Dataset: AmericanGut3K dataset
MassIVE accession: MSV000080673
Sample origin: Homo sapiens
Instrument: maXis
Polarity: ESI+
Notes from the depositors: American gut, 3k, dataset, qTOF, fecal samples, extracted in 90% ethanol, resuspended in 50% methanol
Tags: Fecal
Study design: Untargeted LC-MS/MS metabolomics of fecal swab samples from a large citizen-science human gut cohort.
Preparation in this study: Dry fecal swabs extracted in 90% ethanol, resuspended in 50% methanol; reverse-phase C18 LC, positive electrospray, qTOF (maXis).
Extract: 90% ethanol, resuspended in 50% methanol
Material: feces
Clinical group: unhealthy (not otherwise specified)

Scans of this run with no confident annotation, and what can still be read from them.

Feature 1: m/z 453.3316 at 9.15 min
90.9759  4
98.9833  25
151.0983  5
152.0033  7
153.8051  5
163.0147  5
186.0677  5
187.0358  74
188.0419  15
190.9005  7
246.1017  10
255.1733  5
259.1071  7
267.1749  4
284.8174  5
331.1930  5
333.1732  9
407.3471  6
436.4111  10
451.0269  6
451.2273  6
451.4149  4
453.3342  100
Ion formula probably C23H50O6P+. This scan alone may not settle the call.
Peak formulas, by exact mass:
- m/z 98.9833 H4O4P+
- m/z 163.0147 C5H8O4P+
- m/z 187.0358 C4H12O6P+
- m/z 453.3342 precursor
Possible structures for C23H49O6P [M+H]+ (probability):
- 2,3-dihydroxypropyl icosyl hydrogen phosphate, CCCCCCCCCCCCCCCCCCCCOP(=O)(O)OCC(O)CO 0.08
- CC(C)(CCCCCO)CCCCOCCCCC(C)(C)CCCCOP(=O)(O)O 0.03
- not listed 0.89

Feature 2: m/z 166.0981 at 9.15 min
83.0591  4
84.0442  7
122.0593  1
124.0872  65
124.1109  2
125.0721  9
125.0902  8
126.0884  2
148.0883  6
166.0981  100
C8H12N3O+; most likely C8H11N3O as [M+H]+. No structure assigned. This scan alone may not settle the call.
Peak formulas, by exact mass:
- m/z 84.0442 C4H6NO+
- m/z 124.0872 C6H10N3+
- m/z 166.0981 precursor

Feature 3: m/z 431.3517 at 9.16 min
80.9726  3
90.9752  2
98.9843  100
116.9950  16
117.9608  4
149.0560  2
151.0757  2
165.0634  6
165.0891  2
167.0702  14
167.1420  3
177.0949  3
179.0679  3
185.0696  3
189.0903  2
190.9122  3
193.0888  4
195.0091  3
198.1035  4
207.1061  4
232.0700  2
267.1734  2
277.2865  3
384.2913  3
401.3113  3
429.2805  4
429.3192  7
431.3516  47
Ion formula probably C28H47O3+. This scan alone may not settle the call. Some main peaks are unassigned, so the spectrum may be mixed.

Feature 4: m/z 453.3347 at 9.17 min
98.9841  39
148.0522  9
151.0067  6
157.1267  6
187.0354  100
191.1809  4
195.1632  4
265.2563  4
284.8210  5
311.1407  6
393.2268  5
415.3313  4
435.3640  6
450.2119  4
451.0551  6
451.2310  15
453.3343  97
Composition C30H45O3+; not identified further. This scan alone may not settle the call. Some main peaks are unassigned, so the spectrum may be mixed.

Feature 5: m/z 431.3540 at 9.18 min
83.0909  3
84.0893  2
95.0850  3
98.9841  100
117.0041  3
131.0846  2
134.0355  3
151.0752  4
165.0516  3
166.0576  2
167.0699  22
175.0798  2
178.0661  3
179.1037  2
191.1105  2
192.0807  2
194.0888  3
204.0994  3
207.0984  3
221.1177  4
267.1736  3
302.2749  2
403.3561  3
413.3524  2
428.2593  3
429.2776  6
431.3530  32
Ion formula probably C28H47O3+. This scan alone may not settle the call. Some main peaks are unassigned, so the spectrum may be mixed.

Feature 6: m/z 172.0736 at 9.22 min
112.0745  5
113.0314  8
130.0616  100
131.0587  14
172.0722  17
C6H10N3O3+; most likely C6H9N3O3 as [M+H]+. No structure assigned.
Peak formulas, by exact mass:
- m/z 130.0616 C4H8N3O2+
- m/z 172.0722 precursor

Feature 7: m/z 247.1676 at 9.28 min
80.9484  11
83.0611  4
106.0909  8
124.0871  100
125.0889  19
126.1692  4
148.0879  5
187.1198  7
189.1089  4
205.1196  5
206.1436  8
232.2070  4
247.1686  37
Ion formula probably C12H19N6+. This scan alone may not settle the call.
Peak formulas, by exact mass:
- m/z 124.0871 C6H10N3+
- m/z 205.1196 C9H13N6+
- m/z 247.1686 precursor

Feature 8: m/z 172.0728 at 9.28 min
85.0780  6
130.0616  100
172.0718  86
Ion formula probably C9H11NNaO+.
Peak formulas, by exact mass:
- m/z 130.0616 C7H9NNa+
- m/z 172.0718 precursor

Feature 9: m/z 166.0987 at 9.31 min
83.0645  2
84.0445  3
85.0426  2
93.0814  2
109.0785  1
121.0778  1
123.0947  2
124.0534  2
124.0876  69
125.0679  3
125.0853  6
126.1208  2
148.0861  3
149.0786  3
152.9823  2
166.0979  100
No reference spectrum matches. Formula candidates: C6H17NO2P+ 0.09. Mass differences fit C2H2O to 124.0876.

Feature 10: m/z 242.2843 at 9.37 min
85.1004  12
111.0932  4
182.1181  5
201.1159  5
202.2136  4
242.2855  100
Composition C16H36N+; not identified further.

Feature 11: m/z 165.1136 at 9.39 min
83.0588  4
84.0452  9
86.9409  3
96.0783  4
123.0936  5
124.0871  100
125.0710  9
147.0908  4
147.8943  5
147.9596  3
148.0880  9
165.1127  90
Composition C8H13N4+; not identified further. This scan alone may not settle the call.
Peak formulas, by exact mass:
- m/z 124.0871 C6H10N3+
- m/z 165.1127 precursor

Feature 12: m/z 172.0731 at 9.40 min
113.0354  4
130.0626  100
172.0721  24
Ion formula probably C9H11NNaO+. This scan alone may not settle the call.
Peak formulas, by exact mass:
- m/z 130.0626 C7H9NNa+
- m/z 172.0721 precursor

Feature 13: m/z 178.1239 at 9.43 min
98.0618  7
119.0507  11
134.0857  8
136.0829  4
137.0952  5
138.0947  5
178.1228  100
Ion formula probably C11H16NO+. This scan alone may not settle the call.

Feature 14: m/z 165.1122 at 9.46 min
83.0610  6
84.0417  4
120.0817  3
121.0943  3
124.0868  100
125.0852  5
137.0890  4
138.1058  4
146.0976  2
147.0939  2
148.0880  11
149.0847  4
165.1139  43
Ion formula probably C8H13N4+. The call may need more than this one scan.
Peak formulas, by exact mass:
- m/z 83.0610 C4H7N2+
- m/z 124.0868 C6H10N3+
- m/z 165.1139 precursor

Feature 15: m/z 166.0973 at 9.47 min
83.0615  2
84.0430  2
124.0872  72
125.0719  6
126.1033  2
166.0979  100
C8H12N3O+; most likely C8H11N3O as [M+H]+. No structure assigned. This scan alone may not settle the call.
Peak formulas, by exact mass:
- m/z 124.0872 C6H10N3+
- m/z 166.0979 precursor
